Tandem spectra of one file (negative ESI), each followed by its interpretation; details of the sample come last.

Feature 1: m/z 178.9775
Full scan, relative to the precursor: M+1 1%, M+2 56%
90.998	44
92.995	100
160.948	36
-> Reads as inorganic or metal-containing ion. A better scan would help confirm this. (p = 0.78). Elutes at 28 s. Collision energy 15.

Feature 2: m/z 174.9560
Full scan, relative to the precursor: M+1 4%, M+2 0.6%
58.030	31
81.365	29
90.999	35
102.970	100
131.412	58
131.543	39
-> Tentative composition CH5O6P2-. Much of the strong signal is not assigned to this ion. Elutes at 30 s. Collision energy 15.

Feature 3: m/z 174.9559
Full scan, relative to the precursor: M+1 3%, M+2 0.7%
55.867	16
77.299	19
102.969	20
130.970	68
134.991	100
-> Reads as inorganic or metal-containing ion. A better scan would help confirm this. (p = 0.78). Elutes at 85 s. Collision energy 15.

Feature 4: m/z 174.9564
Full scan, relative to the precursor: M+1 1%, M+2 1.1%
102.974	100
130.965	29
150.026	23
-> Reads as inorganic or metal-containing ion. A better scan would help confirm this. (p = 0.78). Elutes at 112 s. Collision energy 15.

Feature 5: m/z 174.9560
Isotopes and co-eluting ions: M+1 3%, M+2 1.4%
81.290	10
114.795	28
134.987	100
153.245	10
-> Reads as inorganic or metal-containing ion. A better scan would help confirm this. (p = 0.78). Elutes at 117 s. Collision energy 15.

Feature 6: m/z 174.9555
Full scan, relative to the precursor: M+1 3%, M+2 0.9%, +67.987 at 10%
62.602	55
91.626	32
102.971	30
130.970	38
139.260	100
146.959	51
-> Tentative composition CH5O6P2-. Much of the strong signal is not assigned to this ion. Elutes at 127 s. Collision energy 15.

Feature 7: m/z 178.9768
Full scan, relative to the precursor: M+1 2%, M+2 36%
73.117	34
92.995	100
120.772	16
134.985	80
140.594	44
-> Reads as inorganic or metal-containing ion. A better scan would help confirm this. (p = 0.78). Elutes at 130 s. Collision energy 15.

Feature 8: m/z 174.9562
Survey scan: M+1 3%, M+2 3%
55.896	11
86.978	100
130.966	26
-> Tentative composition CH5O6P2-. A better scan would help confirm this. Much of the strong signal is not assigned to this ion. Elutes at 132 s. Collision energy 15.

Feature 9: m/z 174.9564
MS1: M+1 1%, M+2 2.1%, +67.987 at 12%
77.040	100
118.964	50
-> Tentative composition CH5O6P2-. A better scan would help confirm this. Much of the strong signal is not assigned to this ion. Elutes at 143 s. Collision energy 15.

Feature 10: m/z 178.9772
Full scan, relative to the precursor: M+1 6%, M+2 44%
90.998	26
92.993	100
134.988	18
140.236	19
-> Reads as inorganic or metal-containing ion. A better scan would help confirm this. (p = 0.78). Elutes at 145 s. Collision energy 15.

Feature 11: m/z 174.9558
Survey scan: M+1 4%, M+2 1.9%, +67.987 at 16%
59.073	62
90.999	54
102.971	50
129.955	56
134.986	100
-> Tentative composition CH5O6P2-. Much of the strong signal is not assigned to this ion. Elutes at 148 s. Collision energy 15.

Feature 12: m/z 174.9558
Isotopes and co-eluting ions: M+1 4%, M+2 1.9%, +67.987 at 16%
86.976	84
103.260	69
130.966	96 [H5O4P2- loss of CO2]
146.962	100 [H5O5P2- loss of CO]
-> Tentative composition CH5O6P2-. (p = 0.80). Elutes at 148 s. Collision energy 15.

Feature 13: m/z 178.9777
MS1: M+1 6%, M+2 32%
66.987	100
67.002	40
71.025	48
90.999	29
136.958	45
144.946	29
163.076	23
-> Reads as inorganic or metal-containing ion. A better scan would help confirm this. (p = 0.78). Elutes at 155 s. Collision energy 15.

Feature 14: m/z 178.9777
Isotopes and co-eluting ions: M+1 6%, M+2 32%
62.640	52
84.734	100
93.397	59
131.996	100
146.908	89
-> Reads as inorganic or metal-containing ion. A better scan would help confirm this. (p = 0.78). Elutes at 156 s. Collision energy 15.

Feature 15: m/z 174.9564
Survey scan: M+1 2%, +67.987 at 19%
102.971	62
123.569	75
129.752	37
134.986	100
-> Tentative composition CH5O6P2-. A better scan would help confirm this. Much of the strong signal is not assigned to this ion. Elutes at 158 s. Collision energy 15.

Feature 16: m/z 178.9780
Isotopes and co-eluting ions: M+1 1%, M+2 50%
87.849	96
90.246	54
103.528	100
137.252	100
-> Reads as inorganic or metal-containing ion. A better scan would help confirm this. (p = 0.78). Elutes at 161 s. Collision energy 15.

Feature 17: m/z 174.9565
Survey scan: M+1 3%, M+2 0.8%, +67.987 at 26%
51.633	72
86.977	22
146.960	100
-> Reads as inorganic or metal-containing ion. A better scan would help confirm this. (p = 0.78). Elutes at 169 s. Collision energy 15.

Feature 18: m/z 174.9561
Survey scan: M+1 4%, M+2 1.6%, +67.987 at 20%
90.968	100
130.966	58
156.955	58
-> Tentative composition CH5O6P2-. Much of the strong signal is not assigned to this ion. Elutes at 174 s. Collision energy 15.

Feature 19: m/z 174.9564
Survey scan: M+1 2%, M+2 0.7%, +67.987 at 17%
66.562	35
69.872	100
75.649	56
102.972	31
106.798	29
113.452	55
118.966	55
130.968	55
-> Tentative composition CH5O6P2-. A better scan would help confirm this. Much of the strong signal is not assigned to this ion. Elutes at 179 s. Collision energy 15.

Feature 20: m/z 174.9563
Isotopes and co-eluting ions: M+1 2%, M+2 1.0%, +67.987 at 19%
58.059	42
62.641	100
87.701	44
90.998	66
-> Tentative composition CH5O6P2-. A better scan would help confirm this. Much of the strong signal is not assigned to this ion. Elutes at 195 s. Collision energy 15.

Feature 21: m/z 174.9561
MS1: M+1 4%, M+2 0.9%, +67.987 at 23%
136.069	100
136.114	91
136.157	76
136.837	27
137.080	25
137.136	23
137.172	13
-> Tentative composition CH5O6P2-. Much of the strong signal is not assigned to this ion. Elutes at 217 s. Collision energy 15.

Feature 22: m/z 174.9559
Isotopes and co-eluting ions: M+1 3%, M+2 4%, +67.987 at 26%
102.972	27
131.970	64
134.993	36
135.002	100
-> Tentative composition CH5O6P2-. Much of the strong signal is not assigned to this ion. Elutes at 259 s. Collision energy 15.

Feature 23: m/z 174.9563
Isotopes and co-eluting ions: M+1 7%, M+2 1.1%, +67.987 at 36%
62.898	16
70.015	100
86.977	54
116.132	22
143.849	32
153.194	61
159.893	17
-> Tentative composition CH5O6P2-. A better scan would help confirm this. Much of the strong signal is not assigned to this ion. Elutes at 296 s. Collision energy 15.

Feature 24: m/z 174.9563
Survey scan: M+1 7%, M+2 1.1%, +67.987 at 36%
84.962	52
110.060	26
130.967	100 [H5O4P2- loss of CO2]
-> Tentative composition CH5O6P2-. A better scan would help confirm this. (p = 0.77). Elutes at 297 s. Collision energy 15.

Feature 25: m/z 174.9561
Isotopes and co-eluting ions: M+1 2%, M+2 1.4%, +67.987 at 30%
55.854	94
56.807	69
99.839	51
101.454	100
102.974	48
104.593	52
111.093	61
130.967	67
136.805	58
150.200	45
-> Tentative composition CH5O6P2-. Much of the strong signal is not assigned to this ion. Elutes at 322 s. Collision energy 15.

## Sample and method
Acquired on: Waters SYNAPT G2-S
